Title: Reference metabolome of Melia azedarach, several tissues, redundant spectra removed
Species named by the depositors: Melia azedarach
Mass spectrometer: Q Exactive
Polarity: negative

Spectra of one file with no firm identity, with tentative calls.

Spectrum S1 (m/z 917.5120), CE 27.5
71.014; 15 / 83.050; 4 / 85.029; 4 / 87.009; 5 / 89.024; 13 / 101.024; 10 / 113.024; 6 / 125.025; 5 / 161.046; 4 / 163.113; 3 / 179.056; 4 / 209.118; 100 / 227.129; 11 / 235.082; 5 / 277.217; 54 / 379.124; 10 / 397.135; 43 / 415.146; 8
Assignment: Fragments with one fitting formula: 101.024 C4H5O3-, 89.024 C3H5O3-, 71.014 C3H3O2-.

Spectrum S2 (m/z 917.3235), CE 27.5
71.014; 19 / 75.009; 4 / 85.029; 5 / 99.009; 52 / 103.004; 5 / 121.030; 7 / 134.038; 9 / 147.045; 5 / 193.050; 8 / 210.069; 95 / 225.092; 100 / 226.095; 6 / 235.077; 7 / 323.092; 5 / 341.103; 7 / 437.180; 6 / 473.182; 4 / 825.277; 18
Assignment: Fragments with one fitting formula: 99.009 C4H3O3-, 71.014 C3H3O2-.

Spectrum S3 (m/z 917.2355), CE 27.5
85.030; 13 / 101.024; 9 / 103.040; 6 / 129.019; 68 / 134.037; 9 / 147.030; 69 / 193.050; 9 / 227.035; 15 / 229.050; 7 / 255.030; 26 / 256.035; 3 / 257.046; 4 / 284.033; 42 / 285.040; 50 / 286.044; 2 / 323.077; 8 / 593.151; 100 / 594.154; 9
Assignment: Assigned ions: 593.151 C27H29O15-, 227.035 C13H7O4-, 147.030 C5H7O5-, 129.019 C5H5O4-. Tentatively CC1OC(OCC2OC(Oc3c(-c4ccc(O)c(O)c4)oc4cc(O)cc(O)c4c3=O)C(O)C(OC(=O)C=Cc3ccc(O)cc3)C2O)C(O)C(OC2OC(CO)C(O)C(O)C2O)C1O or a related isomer (C42H46O23, [M-H]-).

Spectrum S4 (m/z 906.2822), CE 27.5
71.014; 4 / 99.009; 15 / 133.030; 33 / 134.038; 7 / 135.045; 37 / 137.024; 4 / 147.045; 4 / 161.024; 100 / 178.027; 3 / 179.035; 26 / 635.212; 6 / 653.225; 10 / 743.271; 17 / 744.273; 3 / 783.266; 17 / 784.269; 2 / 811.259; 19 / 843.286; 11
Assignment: Fragments: 783.266 C43H43O14-, 743.271 C41H43O13-, 179.035 C9H7O4-, 161.024 C9H5O3-, 135.045 C8H7O2-, 133.030 C8H5O2-. Tentative composition C45H48NO19-.

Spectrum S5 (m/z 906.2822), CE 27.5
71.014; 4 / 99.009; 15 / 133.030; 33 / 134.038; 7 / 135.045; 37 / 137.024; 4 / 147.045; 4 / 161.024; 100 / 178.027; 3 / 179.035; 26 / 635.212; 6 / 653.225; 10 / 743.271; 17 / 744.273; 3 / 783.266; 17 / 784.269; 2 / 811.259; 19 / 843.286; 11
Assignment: Tentative composition C45H48NO19-.

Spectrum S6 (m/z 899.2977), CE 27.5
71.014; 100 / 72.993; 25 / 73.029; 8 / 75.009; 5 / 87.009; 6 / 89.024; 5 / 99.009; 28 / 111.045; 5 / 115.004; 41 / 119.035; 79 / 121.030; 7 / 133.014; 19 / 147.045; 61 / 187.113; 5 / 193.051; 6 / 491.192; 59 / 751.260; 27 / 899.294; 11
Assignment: Peaks explained: 147.045 C9H7O2-, 119.035 C4H7O4-, 71.014 C3H3O2-. Tentative composition C44H51O20-.

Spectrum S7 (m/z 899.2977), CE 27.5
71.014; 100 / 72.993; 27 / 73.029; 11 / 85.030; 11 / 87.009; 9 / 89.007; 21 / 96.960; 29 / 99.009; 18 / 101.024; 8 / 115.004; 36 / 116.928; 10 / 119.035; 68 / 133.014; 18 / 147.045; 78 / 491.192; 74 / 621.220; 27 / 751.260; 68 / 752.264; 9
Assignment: Fragment formulas: 147.045 C9H7O2-, 71.014 C3H3O2-. Tentative composition C44H51O20-.

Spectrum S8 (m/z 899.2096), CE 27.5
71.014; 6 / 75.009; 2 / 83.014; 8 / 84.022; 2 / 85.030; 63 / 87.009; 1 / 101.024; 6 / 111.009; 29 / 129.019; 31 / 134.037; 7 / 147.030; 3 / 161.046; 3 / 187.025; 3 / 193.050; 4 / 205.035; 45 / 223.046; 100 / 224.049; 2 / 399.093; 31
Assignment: Fragments with one fitting formula: 111.009 C5H3O3-, 85.030 C4H5O2-, 83.014 C4H3O2-.

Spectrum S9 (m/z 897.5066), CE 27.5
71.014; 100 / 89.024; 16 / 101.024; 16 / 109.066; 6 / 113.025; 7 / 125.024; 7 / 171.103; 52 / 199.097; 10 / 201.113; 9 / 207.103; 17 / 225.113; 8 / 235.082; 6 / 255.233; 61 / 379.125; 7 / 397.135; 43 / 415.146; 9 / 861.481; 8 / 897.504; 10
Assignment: C43H77O19-; most likely C43H78O19 as [M-H]-. No structure assigned.

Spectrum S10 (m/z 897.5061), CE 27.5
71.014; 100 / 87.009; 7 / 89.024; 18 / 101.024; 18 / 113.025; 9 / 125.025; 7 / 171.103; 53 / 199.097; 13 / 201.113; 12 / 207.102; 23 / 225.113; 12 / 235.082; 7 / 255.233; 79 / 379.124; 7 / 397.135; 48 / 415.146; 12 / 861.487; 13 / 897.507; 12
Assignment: Losses from the precursor: 2 H2O to 861.487. Fragments: 255.233 C16H31O2-, 207.102 C12H15O3-, 171.103 C9H15O3-, 101.024 C4H5O3-, 89.024 C3H5O3-, 71.014 C3H3O2-. C43H77O19-; most likely C43H78O19 as [M-H]-. No structure assigned.

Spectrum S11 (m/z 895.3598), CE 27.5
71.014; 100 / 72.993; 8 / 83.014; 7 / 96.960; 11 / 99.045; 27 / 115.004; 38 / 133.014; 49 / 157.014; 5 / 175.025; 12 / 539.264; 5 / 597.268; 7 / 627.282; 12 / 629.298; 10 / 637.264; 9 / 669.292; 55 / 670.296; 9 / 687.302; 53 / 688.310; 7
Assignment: Fragments with one fitting formula: 115.004 C4H3O4-, 99.045 C5H7O2-, 71.014 C3H3O2-.

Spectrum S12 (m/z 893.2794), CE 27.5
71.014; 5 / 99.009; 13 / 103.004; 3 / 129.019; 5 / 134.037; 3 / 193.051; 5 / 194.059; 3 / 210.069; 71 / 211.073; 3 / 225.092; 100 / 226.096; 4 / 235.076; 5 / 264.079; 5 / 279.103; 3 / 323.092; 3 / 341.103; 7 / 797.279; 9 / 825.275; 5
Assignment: Fragments with one fitting formula: 99.009 C4H3O3-, 71.014 C3H3O2-.

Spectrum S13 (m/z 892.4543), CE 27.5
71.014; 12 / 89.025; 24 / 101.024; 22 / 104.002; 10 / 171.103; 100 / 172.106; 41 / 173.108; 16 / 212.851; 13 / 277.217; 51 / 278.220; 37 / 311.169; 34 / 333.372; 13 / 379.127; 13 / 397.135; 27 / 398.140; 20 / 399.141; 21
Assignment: Fragments with one fitting formula: 101.024 C4H5O3-, 89.025 C3H5O3-, 71.014 C3H3O2-. Possible markers: 89.025 (lactate).

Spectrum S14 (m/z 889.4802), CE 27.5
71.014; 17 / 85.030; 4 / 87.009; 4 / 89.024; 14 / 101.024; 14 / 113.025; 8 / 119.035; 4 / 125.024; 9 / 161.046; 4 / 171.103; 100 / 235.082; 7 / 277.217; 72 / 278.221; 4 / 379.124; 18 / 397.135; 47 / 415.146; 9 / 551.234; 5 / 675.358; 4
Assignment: Peaks explained: 397.135 C15H25O12-, 379.124 C15H23O11-, 277.217 C18H29O2-, 171.103 C9H15O3-, 89.024 C3H5O3-, 71.014 C3H3O2-. Tentative composition C44H73O18-.

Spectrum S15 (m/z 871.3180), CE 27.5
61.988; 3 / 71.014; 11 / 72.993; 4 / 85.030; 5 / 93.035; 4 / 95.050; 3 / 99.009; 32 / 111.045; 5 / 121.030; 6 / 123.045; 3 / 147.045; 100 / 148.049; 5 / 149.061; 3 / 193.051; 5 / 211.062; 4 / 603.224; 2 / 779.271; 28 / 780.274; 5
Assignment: Peaks explained: 779.271 C44H43O13-, 147.045 C9H7O2-, 99.009 C4H3O3-. Tentative composition C47H51O16-.
